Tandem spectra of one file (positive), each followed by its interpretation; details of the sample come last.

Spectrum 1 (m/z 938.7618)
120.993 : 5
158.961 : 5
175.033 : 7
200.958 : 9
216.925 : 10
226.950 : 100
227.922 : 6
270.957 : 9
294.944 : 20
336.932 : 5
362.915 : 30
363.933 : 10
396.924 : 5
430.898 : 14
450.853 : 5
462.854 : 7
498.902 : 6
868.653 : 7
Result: Reads as salt cluster ion (C10H17O27P2Na10K2+). This scan alone may not settle the call. (p = 0.67). Observed at 633 s.

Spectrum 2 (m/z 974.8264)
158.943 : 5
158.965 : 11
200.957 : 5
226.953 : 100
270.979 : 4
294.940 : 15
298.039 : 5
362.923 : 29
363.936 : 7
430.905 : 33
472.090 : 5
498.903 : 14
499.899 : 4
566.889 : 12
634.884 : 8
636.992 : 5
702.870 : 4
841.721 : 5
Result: Tentative composition C63H108NO6+. This scan alone may not settle the call. Some main peaks are unassigned, so the spectrum may be mixed. Observed at 667 s.

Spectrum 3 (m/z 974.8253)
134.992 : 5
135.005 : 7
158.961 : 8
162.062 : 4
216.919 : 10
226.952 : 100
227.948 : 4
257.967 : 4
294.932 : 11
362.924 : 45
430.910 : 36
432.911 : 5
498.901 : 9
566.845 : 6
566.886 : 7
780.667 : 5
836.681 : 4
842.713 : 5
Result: Tentative composition C63H108NO6+. This scan alone may not settle the call. Some main peaks are unassigned, so the spectrum may be mixed. Observed at 635 s.

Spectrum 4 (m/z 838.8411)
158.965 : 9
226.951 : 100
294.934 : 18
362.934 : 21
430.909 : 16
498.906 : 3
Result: Reads as salt cluster ion (C12H8O20F6Na11+). (p = 0.89). Observed at 662 s.

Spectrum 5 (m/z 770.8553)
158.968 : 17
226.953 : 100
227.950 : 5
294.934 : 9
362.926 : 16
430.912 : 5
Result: Reads as salt cluster ion (C11H7O18F6Na10+). This scan alone may not settle the call. (p = 0.88). Observed at 660 s.

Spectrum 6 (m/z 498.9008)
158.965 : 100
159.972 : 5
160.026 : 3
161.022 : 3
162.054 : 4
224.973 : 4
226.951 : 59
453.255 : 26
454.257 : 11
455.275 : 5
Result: Reads as inorganic or metal-containing ion. This scan alone may not settle the call. (p = 0.71). Observed at 670 s.

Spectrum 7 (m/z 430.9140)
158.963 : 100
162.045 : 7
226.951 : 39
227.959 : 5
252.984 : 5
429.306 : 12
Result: Reads as salt cluster ion (C6O6F9Na4+). (p = 0.95). Observed at 706 s.

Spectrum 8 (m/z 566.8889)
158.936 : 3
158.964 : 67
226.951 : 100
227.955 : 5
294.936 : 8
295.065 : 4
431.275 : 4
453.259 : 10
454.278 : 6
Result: Reads as salt cluster ion (C8O8F12Na5+). (p = 0.86). Observed at 689 s.

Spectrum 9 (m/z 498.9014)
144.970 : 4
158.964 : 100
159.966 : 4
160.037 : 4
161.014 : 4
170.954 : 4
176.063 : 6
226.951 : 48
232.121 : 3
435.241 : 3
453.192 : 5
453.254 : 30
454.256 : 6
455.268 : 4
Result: Reads as inorganic or metal-containing ion. This scan alone may not settle the call. (p = 0.74). Observed at 701 s.

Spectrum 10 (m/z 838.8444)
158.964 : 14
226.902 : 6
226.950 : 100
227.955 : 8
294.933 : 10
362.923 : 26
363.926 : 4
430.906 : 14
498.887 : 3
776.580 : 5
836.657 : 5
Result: Reads as salt cluster ion (C12H8O20F6Na11+). (p = 0.89). Observed at 631 s.

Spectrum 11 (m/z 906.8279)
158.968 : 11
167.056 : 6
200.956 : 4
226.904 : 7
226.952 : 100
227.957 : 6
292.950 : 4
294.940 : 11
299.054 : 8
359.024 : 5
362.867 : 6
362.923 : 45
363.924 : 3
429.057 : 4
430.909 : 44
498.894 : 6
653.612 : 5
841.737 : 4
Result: Reads as salt cluster ion (C13H13O26Na14+). (p = 0.90). Observed at 674 s.

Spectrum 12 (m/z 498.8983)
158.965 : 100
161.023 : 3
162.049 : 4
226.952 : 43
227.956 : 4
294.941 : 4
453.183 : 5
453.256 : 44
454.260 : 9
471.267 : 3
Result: Reads as inorganic or metal-containing ion. (p = 0.80). Observed at 605 s.

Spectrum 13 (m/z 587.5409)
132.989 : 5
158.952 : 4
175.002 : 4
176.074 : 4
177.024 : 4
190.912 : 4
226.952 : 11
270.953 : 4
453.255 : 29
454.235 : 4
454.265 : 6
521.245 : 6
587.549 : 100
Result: Reads as inorganic or metal-containing ion. This scan alone may not settle the call. (p = 0.56). Observed at 636 s.

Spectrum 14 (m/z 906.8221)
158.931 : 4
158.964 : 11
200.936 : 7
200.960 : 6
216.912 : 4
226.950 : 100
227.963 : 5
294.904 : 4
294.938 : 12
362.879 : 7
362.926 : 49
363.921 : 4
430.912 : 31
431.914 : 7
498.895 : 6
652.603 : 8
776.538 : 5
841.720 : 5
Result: Reads as salt cluster ion (C13H13O26Na14+). This scan alone may not settle the call. (p = 0.87). Observed at 607 s.

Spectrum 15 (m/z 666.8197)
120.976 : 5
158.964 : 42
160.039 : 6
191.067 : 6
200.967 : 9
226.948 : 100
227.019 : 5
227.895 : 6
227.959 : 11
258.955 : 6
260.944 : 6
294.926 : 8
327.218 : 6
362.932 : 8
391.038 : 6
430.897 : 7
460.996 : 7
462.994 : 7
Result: Reads as inorganic or metal-containing ion. (p = 0.80). Observed at 655 s.

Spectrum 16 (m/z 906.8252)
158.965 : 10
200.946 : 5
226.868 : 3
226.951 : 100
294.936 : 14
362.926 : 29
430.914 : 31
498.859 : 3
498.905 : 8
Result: Reads as salt cluster ion (C13H13O26Na14+). (p = 0.90). Observed at 644 s.

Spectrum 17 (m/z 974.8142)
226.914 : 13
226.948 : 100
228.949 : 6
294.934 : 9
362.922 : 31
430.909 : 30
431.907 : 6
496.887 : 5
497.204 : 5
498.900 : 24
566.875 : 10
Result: Tentative composition C63H108NO6+. This scan alone may not settle the call. Some main peaks are unassigned, so the spectrum may be mixed. Observed at 699 s.

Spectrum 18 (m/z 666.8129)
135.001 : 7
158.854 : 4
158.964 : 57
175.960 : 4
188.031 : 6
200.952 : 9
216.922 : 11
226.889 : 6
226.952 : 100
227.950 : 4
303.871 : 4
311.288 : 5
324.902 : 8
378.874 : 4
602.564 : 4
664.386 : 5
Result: Reads as inorganic or metal-containing ion. (p = 0.80). Observed at 615 s.

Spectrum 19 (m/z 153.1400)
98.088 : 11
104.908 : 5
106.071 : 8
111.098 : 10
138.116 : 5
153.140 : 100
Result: Tentative composition C9H17N2+. This scan alone may not settle the call. Observed at 682 s.

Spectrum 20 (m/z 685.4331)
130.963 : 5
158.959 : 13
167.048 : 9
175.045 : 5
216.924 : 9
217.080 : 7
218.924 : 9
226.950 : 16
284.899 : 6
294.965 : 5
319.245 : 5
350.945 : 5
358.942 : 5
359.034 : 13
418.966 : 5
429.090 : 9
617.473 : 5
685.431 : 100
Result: Reads as siloxane background ion. This scan alone may not settle the call. (p = 0.93). Observed at 618 s.

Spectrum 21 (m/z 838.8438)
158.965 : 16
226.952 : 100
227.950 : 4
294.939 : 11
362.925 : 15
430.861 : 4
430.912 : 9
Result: Reads as salt cluster ion (C12H8O20F6Na11+). (p = 0.89). Observed at 692 s.

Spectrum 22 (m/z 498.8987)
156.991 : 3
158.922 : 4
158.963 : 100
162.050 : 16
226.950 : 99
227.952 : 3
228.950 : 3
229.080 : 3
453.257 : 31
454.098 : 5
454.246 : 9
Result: Reads as inorganic or metal-containing ion. This scan alone may not settle the call. (p = 0.78). Observed at 639 s.

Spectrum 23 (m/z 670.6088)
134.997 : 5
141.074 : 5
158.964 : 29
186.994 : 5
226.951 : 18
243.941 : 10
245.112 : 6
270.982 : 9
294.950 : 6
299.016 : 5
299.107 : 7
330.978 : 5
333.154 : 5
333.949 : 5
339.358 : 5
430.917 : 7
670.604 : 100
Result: Reads as inorganic or metal-containing ion. This scan alone may not settle the call. (p = 0.78). Observed at 687 s.

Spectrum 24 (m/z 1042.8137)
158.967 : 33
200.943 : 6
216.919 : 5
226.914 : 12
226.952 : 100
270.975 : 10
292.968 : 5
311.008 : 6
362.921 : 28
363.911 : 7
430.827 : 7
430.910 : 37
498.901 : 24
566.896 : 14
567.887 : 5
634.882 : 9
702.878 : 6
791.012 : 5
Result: Tentative composition C64H109NNaO8+. Another ion of the same compound would help confirm this. Some main peaks are unassigned, so the spectrum may be mixed. Observed at 654 s.

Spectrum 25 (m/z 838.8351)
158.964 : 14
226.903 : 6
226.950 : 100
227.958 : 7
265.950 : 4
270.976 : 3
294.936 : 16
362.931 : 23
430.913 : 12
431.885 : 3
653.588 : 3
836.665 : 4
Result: Reads as salt cluster ion (C12H8O20F6Na11+). (p = 0.89). Observed at 630 s.

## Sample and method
Source given for the study: animalia
Mass spectrometer: maXis
Preparation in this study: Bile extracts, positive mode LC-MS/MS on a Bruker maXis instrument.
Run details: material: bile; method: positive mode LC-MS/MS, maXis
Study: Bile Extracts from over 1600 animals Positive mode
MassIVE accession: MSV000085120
